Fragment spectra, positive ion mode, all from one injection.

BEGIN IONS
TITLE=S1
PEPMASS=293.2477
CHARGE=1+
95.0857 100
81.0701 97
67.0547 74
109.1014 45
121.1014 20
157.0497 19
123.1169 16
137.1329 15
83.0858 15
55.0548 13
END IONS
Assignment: A weak lead: FA 18:3 methyl ester, C19H32O2, [M+H]+. Confidence 0.82. RT 430 s.
Assigned peaks: m/z 55.0548 C4H7+ | m/z 67.0547 C5H7+ | m/z 81.0701 C6H9+ | m/z 83.0858 C6H11+ | m/z 95.0857 C7H11+ | m/z 109.1014 C8H13+ | m/z 121.1014 C9H13+ | m/z 123.1169 C9H15+ | m/z 137.1329 C10H17+

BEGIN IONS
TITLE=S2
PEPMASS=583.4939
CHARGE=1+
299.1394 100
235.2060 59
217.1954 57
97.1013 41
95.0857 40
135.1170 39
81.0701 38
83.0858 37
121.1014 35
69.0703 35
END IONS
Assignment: By mass alone: 135.1170 C10H15+, 121.1014 C9H13+, 97.1013 C7H13+, 95.0857 C7H11+, 83.0858 C6H11+, 81.0701 C6H9+, 69.0703 C5H9+. No confident formula. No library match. RT 435 s.

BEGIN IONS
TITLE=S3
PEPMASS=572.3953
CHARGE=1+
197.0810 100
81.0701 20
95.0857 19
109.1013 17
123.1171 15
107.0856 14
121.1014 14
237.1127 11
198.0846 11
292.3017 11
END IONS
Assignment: C34H54NO6+; most likely C34H50O6 as [M+NH4]+. No structure assigned. Confidence 0.81. RT 425 s.
Assigned peaks: m/z 81.0701 C6H9+ | m/z 95.0857 C7H11+ | m/z 107.0856 C8H11+ | m/z 109.1013 C8H13+ | m/z 121.1014 C9H13+ | m/z 123.1171 C9H15+ | m/z 197.0810 C10H13O4+ | m/z 237.1127 C13H17O4+

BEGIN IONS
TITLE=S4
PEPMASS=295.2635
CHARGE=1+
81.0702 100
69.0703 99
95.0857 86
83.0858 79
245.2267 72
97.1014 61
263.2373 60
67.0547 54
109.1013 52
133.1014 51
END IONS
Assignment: A weak lead: FA 18:1;O methyl ester, C19H36O3, [M+H-H2O]+. Confidence 0.66. RT 436 s.
Assigned peaks: m/z 67.0547 C5H7+ | m/z 69.0703 C5H9+ | m/z 81.0702 C6H9+ | m/z 83.0858 C6H11+ | m/z 95.0857 C7H11+ | m/z 97.1014 C7H13+ | m/z 109.1013 C8H13+ | m/z 133.1014 C10H13+ | m/z 245.2267 C18H29+ loss of CH6O2 | m/z 263.2373 C18H31O+ loss of CH4O

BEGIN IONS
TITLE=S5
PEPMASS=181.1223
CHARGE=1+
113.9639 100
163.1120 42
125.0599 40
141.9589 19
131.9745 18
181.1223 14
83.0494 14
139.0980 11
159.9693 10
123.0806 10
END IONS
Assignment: C11H17O2+; most likely C11H16O2 as [M+H]+. No structure assigned. Some main peaks are unassigned, so the spectrum may be mixed. RT 428 s.

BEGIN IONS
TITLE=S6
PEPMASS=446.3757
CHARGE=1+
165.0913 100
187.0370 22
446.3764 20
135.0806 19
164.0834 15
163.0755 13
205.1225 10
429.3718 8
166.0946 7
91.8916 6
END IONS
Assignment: Ranked ion formulas (unconfirmed): C27H48N3O2+ (score 0.51, explains 83%). The first would be C27H47N3O2 as [M+H]+. Under C27H48N3O2+: fragment formulas: 205.1225 C13H17O2+, 165.0913 C10H13O2+, 163.0755 C10H11O2+, 135.0806 C9H11O+. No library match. RT 437 s.

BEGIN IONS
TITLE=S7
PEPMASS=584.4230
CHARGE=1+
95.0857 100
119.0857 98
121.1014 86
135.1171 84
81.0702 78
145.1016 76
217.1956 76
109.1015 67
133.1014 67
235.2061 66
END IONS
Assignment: By mass alone: 145.1016 C11H13+, 135.1171 C10H15+, 133.1014 C10H13+, 121.1014 C9H13+, 119.0857 C9H11+, 109.1015 C8H13+, 95.0857 C7H11+, 81.0702 C6H9+. No confident formula. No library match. RT 433 s.

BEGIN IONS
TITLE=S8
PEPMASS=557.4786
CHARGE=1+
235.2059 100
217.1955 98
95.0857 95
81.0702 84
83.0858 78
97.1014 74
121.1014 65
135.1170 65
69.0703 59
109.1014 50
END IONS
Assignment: By mass alone: 135.1170 C10H15+, 121.1014 C9H13+, 109.1014 C8H13+, 97.1014 C7H13+, 95.0857 C7H11+, 83.0858 C6H11+, 81.0702 C6H9+, 69.0703 C5H9+. No confident formula. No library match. RT 431 s.

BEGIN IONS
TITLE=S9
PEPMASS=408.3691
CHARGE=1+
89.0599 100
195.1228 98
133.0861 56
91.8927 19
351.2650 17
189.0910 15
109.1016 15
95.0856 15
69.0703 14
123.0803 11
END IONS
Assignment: Best ion formula, uncertain: C22H50NO5+. Confidence 0.58. RT 434 s.
Candidates for C22H46O5 [M+NH4]+, with the chance of each: 2-[2-[2-(2-tetradecoxyethoxy)ethoxy]ethoxy]ethanol, CCCCCCCCCCCCCCOCCOCCOCCOCCO 0.38 | none of these 0.62
Assigned peaks: m/z 69.0703 C5H9+ | m/z 95.0856 C7H11+ | m/z 109.1016 C8H13+ | m/z 123.0803 C8H11O+ | m/z 195.1228 C8H19O5+

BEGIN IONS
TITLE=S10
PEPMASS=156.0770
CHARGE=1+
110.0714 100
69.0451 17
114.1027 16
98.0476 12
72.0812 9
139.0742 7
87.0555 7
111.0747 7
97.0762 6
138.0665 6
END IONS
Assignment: Tentatively histidine, NC(Cc1c[nH]cn1)C(=O)O (C6H9N3O2, [M+H]+). Confidence 0.62. RT 427 s.
Candidates for C6H9N3O2 [M+H]+, with the chance of each: histidine, NC(Cc1c[nH]cn1)C(=O)O 0.62 | none of these 0.38
Assigned peaks: m/z 69.0451 C3H5N2+ loss of C3H5NO2 | m/z 72.0812 C4H10N+ loss of C2N2O2 | m/z 87.0555 C3H7N2O+ loss of C3H3NO | m/z 97.0762 C5H9N2+ loss of CHNO2 | m/z 110.0714 C5H8N3+ loss of CH2O2 | m/z 138.0665 C6H8N3O+ loss of H2O

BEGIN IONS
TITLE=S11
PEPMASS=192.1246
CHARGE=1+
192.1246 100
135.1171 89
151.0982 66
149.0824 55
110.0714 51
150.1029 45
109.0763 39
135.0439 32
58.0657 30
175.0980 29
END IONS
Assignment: Best ion formula, uncertain: C9H14N5+. Confidence 0.88. RT 428 s.
Assigned peaks: m/z 58.0657 C3H8N+ | m/z 109.0763 C6H9N2+ loss of C3H5N3 | m/z 110.0714 C5H8N3+ loss of C4H6N2 | m/z 149.0824 C7H9N4+ loss of C2H5N | m/z 150.1029 C8H12N3+ loss of CH2N2 | m/z 151.0982 C7H11N4+ loss of C2H3N | m/z 175.0980 C9H11N4+ loss of NH3 | m/z 192.1246 precursor

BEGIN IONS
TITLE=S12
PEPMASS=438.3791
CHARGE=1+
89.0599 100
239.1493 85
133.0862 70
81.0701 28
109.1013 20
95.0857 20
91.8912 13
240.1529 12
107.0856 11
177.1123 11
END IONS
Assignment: C23H52NO6+; most likely C23H48O6 as [M+NH4]+. No structure assigned. Likely class: Organooxygen compounds. A better scan would help confirm this. Confidence 0.87. RT 431 s.
Candidates for C23H48O6 [M+NH4]+, with the chance of each: 2-[2-[2-[2-(2-tridecoxyethoxy)ethoxy]ethoxy]ethoxy]ethanol, CCCCCCCCCCCCCOCCOCCOCCOCCOCCO 0.15 | CCCCCCCCCCCC(C)OCCOCCOCCOCCOCCO (in silico) 0.11 | none of these 0.74
Assigned peaks: m/z 81.0701 C6H9+ | m/z 95.0857 C7H11+ | m/z 107.0856 C8H11+ | m/z 109.1013 C8H13+ | m/z 239.1493 C10H23O6+

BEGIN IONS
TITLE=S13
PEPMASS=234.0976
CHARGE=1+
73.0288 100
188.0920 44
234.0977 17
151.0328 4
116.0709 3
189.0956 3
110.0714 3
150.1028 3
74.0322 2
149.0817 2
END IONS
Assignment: C9H16NO6+; most likely C9H15NO6 as [M+H]+. No structure assigned. Likely class: Carboxylic acids and derivatives. A better scan would help confirm this. Confidence 0.81. RT 428 s.
Candidates for C9H15NO6 [M+H]+, with the chance of each: 2-[bis(2-formyloxyethyl)amino]ethyl formate, O=COCCN(CCOC=O)CCOC=O 0.41 | 3-[bis(2-formyloxyethyl)amino]propanoic acid, O=COCCN(CCOC=O)CCC(=O)O 0.04 | none of these 0.55
Assigned peaks: m/z 73.0288 C3H5O2+ | m/z 188.0920 C8H14NO4+ loss of CH2O2 | m/z 234.0977 precursor

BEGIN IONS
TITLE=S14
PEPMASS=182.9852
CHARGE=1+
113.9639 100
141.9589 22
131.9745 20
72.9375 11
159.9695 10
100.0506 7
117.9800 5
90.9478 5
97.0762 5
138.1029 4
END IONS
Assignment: Likely inorganic or metal-containing ion. Confidence 0.80. RT 435 s.

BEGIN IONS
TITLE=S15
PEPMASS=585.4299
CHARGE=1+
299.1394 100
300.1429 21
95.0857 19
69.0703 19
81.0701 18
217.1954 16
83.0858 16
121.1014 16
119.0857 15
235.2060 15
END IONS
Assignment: Best ion formula, uncertain: C40H57O3+. A better scan would help confirm this. Confidence 0.80. RT 435 s.
Assigned peaks: m/z 69.0703 C5H9+ | m/z 81.0701 C6H9+ | m/z 83.0858 C6H11+ | m/z 95.0857 C7H11+ | m/z 119.0857 C9H11+ | m/z 121.1014 C9H13+ | m/z 217.1954 C16H25+ | m/z 235.2060 C16H27O+

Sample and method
Organism: Mus musculus
Acquired on: Q Exactive
Method: C18 positive mode DDA Q Exactive
Material: feces
Data set: Maternal Infant Mouse Antibiotics
